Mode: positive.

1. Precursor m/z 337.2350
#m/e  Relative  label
55.055  46  C4H7+
57.034  36  C3H5O+
57.070  34  C4H9+
67.054  189  C5H7+
69.070  107  C5H9+
79.054  28  C6H7+
81.070  209  C6H9+
83.086  89  C6H11+
91.054  53  C7H7+
93.070  68  C7H9+
95.085  198  C7H11+
97.101  57  C7H13+
107.085  72  C8H11+
109.101  82  C8H13+
121.101  46  C9H13+
133.101  46  C10H13+
135.117  41  C10H15+
337.234  999  C18H34NaO4+ (precursor)
-> Best ion formula, uncertain: C18H34NaO4+. (p = 0.53). RT = 5.9 min

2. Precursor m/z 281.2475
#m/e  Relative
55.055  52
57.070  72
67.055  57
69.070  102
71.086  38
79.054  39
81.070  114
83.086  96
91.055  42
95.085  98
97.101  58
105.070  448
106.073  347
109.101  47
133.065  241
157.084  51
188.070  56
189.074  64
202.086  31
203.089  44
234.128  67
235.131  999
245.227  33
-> Ion formula C18H33O2+; adduct and structure open. Some main peaks are unassigned, so the spectrum may be mixed. RT = 5.9 min

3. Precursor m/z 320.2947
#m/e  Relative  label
58.066  169  C3H8N+
107.049  515  C7H7O+
162.055  692
190.050  146
208.060  52
212.237  231  C14H30N+
214.252  76  C14H32N+
320.294  999  C21H38NO+ (precursor)
-> Ion formula C21H38NO+; adduct and structure open. (p = 0.92). RT = 5.9 min.
Chance of each structure for C21H38NO [M]+: dodecyl-[(3-hydroxyphenyl)methyl]-dimethylazanium, CCCCCCCCCCCC[N+](C)(C)Cc1cccc(O)c1, p=0.21; dodecyl-[(2-hydroxyphenyl)methyl]-dimethylazanium, CCCCCCCCCCCC[N+](C)(C)Cc1ccccc1O, p=0.21; something else, p=0.58

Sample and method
Source given for the study: environmental samples
Acquired on: Q Exactive
Study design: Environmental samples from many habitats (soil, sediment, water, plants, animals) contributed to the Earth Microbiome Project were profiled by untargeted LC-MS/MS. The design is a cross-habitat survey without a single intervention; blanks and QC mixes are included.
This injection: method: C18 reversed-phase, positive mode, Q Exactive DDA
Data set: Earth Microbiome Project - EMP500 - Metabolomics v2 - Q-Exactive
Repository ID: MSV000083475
